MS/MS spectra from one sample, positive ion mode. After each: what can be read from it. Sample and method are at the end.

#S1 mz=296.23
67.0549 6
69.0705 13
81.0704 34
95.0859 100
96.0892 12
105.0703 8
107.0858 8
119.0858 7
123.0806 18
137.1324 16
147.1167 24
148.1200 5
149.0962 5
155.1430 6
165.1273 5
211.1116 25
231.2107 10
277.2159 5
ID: Ion C18H31O3+, likely [M+H]+ of C18H30O3; structure open. What was isolated is the M+1 isotope of that ion. (p = 0.74). Observed at 4.2 min.

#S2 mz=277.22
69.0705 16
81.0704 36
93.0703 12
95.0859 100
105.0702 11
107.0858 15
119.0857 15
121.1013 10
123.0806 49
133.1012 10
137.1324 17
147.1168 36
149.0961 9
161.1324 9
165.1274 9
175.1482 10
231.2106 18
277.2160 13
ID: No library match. No formula scored well. Low-mass fragments fit 69.0705 C5H9+. Observed at 4.2 min.

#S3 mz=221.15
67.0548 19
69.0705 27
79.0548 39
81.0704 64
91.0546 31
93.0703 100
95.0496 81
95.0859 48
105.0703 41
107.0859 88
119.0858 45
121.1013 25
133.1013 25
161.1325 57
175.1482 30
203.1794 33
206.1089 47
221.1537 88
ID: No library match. No formula scored well. Low-mass fragments fit 95.0859 C7H11+, 81.0704 C6H9+, 67.0548 C5H7+. Observed at 4.2 min.

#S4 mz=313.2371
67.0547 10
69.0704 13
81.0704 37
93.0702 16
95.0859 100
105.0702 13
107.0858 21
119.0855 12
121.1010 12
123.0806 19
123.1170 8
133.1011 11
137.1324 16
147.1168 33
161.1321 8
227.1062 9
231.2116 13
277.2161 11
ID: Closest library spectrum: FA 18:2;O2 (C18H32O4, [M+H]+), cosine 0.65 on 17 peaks; too weak to name it. No formula scored well. Low-mass fragments fit 137.1324 C10H17+, 123.0806 C8H11O+, 107.0858 C8H11+, 105.0702 C8H9+, 95.0859 C7H11+, 93.0702 C7H9+, 81.0704 C6H9+, 69.0704 C5H9+, 67.0547 C5H7+. Observed at 4.2 min.

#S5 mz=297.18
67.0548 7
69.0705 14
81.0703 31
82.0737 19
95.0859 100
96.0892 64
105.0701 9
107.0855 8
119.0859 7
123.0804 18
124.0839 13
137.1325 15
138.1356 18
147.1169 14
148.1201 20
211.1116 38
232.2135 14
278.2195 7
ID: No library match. No formula scored well. Low-mass fragments fit 137.1325 C10H17+, 123.0804 C8H11O+, 119.0859 C9H11+, 107.0855 C8H11+, 105.0701 C8H9+, 95.0859 C7H11+, 81.0703 C6H9+, 67.0548 C5H7+. Observed at 4.2 min.

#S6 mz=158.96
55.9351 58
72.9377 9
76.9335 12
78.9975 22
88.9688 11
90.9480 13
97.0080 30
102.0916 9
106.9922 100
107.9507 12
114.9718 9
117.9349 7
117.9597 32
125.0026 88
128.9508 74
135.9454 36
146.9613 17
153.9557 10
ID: Probably not a sample metabolite as such: calcium adduct ion, CaC4H2NO2Na+. (p = 0.69). Observed at 4.2 min.

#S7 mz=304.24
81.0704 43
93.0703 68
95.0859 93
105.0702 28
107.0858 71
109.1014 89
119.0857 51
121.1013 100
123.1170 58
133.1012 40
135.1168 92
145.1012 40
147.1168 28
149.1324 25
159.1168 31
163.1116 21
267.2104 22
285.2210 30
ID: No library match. No formula scored well. Low-mass fragments fit 163.1116 C11H15O+, 159.1168 C12H15+, 149.1324 C11H17+, 145.1012 C11H13+, 119.0857 C9H11+, 109.1014 C8H13+, 107.0858 C8H11+, 105.0702 C8H9+, 95.0859 C7H11+, 93.0703 C7H9+, 81.0704 C6H9+. Observed at 4.2 min.

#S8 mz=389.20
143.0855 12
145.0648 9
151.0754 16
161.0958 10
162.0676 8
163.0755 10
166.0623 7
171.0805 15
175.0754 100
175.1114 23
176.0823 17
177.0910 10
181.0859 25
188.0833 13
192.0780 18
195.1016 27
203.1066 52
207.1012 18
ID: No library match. No formula scored well. Low-mass fragments fit 161.0958 C11H13O+, 143.0855 C11H11+. Observed at 4.2 min.

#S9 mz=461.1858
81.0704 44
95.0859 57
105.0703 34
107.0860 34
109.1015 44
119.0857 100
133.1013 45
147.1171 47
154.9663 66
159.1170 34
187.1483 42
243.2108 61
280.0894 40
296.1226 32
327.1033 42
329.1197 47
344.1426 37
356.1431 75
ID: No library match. No formula scored well. Low-mass fragments fit 159.1170 C12H15+, 119.0857 C9H11+, 109.1015 C8H13+, 107.0860 C8H11+, 105.0703 C8H9+, 95.0859 C7H11+, 81.0704 C6H9+. Observed at 4.2 min.

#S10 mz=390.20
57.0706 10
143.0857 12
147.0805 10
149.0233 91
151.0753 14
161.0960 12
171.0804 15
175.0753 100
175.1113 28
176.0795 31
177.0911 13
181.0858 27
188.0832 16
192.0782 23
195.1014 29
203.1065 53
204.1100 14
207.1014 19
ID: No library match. No formula scored well. Low-mass fragments fit 143.0857 C11H11+. Observed at 4.3 min.

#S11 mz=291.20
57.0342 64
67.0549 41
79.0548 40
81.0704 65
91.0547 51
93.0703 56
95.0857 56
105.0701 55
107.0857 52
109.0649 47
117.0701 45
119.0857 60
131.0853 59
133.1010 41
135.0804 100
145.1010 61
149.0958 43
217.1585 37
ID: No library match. No formula scored well. Low-mass fragments fit 91.0547 C7H7+, 81.0704 C6H9+, 79.0548 C6H7+. Often a marker: 91.0547 (benzyl or tropylium); isomers are possible. Observed at 4.3 min.

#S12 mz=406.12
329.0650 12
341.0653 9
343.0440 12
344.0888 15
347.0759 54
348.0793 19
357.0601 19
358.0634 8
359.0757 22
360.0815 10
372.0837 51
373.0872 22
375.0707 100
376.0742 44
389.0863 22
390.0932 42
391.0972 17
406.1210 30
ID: [M+H]+ of C20H20O9; a weak lead is COc1cc(-c2oc3cc(O)c(OC)c(O)c3c(=O)c2OC)cc(OC)c1OC or something close to it. What was isolated is the M+1 isotope of that ion. (p = 0.69). Observed at 4.3 min.

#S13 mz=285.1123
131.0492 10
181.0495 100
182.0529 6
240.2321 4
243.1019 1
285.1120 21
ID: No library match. No formula scored well. Observed at 4.3 min.

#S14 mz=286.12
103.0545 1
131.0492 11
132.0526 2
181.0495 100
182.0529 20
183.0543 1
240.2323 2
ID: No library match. No formula scored well. Observed at 4.3 min.

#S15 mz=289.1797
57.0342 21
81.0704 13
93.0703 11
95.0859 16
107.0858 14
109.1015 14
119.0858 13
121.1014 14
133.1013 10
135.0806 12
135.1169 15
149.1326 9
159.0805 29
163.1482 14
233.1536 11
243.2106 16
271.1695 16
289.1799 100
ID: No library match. No formula scored well. Low-mass fragments fit 163.1482 C12H19+, 149.1326 C11H17+, 135.0806 C9H11O+, 119.0858 C9H11+, 109.1015 C8H13+, 107.0858 C8H11+, 95.0859 C7H11+, 93.0703 C7H9+, 81.0704 C6H9+. Observed at 4.3 min.

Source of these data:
Organism: Euphorbiaceae
Mass spectrometer: Q-Exactive Plus
Preparation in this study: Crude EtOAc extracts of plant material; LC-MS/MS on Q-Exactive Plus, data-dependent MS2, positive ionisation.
Method: Q-Exactive Plus, ddMS2, positive mode
Setting: New Caledonia
Extract: ethyl acetate
Material: plant crude extract
Project: New Caledonian Euphorbiaceae part2
